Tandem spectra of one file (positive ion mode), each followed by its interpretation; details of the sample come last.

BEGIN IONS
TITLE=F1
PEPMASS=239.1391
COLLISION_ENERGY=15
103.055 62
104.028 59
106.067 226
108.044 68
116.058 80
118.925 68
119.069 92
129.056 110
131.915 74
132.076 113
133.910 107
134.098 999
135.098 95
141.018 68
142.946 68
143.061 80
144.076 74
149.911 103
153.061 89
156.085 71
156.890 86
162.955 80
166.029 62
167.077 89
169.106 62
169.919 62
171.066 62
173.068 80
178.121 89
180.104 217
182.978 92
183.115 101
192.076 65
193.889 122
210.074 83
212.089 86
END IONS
C12H19N2O3+; most likely C12H18N2O3 as [M+H]+. No structure assigned. A better scan would help confirm this. Observed at 205 s.
Fragment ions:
180.104 = C10H14NO2+ loss of C2H5NO
178.121 = C11H16NO+ loss of CH3NO2
143.061 = C9H7N2+ loss of C3H12O3
134.098 = C9H12N+
129.056 = C6H9O3+
108.044 = C6H6NO+
106.067 = C7H8N+
103.055 = C8H7+
Possible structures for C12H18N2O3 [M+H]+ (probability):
CC(=O)NC(CCCCn1cccc1)C(=O)O (in silico) 19%
not listed 81%

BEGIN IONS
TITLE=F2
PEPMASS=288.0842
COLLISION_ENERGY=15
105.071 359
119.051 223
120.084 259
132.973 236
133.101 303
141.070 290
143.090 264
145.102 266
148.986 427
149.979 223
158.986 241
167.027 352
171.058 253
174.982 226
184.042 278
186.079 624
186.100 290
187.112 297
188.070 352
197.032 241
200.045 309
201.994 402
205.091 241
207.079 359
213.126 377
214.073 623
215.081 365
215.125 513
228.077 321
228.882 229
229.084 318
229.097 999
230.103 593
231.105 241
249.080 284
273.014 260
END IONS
Small ions: 105.071 C8H9+. Observed at 193 s.

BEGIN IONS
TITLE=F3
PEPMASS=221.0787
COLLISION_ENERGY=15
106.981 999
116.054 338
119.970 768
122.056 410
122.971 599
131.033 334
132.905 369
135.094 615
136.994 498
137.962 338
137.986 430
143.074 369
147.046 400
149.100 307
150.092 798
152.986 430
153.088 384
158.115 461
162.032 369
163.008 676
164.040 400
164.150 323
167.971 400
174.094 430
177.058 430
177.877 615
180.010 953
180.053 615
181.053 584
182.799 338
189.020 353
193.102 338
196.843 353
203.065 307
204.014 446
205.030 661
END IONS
Best ion formula, uncertain: C10H14NaO4+. This spectrum alone may not be enough to confirm it. Much of the strong signal is not assigned to this ion. Observed at 210 s.

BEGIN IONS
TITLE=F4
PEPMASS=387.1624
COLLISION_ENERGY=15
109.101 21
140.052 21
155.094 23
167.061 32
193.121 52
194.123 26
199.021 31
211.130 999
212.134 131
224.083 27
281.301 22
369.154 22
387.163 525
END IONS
Best ion formula, uncertain: C16H28NaO9+. This ion alone may not settle the call. Observed at 195 s.
Fragment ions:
387.163 = C16H28NaO9+ (precursor)
211.130 = C10H20NaO3+

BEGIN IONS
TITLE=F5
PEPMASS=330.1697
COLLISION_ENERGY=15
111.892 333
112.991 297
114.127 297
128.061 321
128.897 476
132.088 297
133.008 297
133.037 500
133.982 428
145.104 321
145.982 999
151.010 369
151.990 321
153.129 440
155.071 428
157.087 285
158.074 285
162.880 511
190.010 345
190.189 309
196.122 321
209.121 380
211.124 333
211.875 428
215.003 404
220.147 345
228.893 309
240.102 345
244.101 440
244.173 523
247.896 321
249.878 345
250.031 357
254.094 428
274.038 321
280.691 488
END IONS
Best ion formula, uncertain: C19H24NO4+. A better scan would help confirm this. Much of the strong signal is not assigned to this ion. Observed at 209 s.

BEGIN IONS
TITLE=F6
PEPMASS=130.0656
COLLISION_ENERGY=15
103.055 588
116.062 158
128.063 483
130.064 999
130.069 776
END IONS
Ion formula C9H8N+; adduct and structure open. Possibly formed in the source. Observed at 200 s.

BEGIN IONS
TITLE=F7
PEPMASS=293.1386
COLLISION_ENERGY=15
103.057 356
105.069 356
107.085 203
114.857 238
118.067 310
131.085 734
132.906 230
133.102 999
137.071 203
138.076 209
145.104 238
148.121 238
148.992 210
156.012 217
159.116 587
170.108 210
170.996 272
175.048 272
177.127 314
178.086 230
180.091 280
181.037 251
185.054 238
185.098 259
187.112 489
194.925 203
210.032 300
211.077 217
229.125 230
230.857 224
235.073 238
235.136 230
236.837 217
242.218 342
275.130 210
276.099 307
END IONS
Best ion formula, uncertain: C16H21O5+. Much of the strong signal is not assigned to this ion. Observed at 196 s.

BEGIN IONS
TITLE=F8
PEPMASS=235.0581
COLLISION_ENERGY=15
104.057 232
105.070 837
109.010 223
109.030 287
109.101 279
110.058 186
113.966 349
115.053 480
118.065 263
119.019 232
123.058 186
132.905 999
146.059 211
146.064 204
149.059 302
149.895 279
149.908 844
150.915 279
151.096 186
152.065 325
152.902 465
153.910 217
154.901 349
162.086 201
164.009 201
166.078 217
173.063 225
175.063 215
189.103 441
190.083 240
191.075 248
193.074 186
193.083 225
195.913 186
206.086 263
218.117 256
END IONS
Neutral losses: C3H2O3 to 149.059. Small ions: 109.030 C6H5O2+, 105.070 C8H9+. Observed at 197 s.

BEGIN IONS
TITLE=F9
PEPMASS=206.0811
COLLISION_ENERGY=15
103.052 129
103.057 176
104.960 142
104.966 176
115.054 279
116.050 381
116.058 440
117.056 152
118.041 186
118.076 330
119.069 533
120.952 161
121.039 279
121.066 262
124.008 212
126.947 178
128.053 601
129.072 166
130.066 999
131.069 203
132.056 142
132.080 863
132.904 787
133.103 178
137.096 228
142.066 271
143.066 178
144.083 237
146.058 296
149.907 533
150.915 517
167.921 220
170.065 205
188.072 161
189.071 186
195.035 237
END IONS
Ion formula C11H12NO3+; adduct and structure open. Much of the strong signal is not assigned to this ion. Observed at 199 s.

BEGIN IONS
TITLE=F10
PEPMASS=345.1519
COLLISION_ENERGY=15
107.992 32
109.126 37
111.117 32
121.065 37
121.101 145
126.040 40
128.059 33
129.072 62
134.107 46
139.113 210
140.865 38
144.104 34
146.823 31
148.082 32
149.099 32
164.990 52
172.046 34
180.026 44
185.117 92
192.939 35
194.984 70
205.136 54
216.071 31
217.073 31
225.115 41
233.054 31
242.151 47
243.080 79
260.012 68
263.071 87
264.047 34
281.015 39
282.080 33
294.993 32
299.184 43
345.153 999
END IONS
Small ions: 139.113 C9H15O+, 121.101 C9H13+, 111.117 C8H15+. Observed at 203 s.

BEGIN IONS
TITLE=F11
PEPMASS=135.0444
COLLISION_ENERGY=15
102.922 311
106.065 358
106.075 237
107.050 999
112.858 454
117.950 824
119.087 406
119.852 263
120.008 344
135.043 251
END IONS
Best ion formula, uncertain: C8H7O2+. Much of the strong signal is not assigned to this ion. Observed at 206 s.

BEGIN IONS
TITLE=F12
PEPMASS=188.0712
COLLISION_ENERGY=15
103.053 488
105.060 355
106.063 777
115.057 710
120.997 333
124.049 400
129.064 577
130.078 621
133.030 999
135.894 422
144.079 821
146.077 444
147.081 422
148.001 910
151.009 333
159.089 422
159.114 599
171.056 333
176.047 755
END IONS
Ion formula C11H10NO2+; adduct and structure open. A better scan would help confirm this. Much of the strong signal is not assigned to this ion. Observed at 200 s.

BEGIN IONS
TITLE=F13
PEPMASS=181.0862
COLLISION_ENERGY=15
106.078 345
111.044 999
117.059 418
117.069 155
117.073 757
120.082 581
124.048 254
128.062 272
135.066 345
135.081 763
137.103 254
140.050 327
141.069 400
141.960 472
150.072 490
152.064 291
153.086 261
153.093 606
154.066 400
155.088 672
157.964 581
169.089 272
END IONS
Neutral losses: CH2O2 to 135.081, CH2O2 + H2O to 117.069. Small ions: 120.082 C8H10N+. Observed at 212 s.

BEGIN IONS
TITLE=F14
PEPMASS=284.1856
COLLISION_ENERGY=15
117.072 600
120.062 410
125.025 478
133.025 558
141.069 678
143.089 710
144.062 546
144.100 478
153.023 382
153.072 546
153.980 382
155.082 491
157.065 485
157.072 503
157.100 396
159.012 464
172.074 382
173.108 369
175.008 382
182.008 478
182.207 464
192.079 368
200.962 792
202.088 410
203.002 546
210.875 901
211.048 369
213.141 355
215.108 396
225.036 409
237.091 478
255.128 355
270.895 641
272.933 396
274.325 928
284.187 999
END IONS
Best ion formula, uncertain: C15H26NO4+. A better scan would help confirm this. Much of the strong signal is not assigned to this ion. Observed at 195 s.

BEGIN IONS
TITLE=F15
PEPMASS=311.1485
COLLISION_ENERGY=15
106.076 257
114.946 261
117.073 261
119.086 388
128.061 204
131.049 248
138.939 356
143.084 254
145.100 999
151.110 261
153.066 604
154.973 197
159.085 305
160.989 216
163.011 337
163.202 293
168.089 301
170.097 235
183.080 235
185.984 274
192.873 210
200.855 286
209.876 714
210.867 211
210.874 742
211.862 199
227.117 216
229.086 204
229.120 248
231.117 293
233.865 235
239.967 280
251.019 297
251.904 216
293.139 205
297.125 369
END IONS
Best ion formula, uncertain: C16H23O6+. This ion alone may not settle the call. Much of the strong signal is not assigned to this ion. Observed at 196 s.

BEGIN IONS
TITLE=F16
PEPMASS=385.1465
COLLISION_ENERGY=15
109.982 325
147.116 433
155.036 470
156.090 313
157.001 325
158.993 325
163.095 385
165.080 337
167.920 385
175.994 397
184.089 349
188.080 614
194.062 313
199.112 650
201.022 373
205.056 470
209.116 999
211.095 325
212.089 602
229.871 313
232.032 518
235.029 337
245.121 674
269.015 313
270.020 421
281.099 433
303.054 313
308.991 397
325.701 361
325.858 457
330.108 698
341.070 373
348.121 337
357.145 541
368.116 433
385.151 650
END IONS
Ion formula C16H26NaO9+; adduct and structure open. A better scan would help confirm this. Observed at 205 s.

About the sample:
Instrument: Waters SYNAPT G2-S
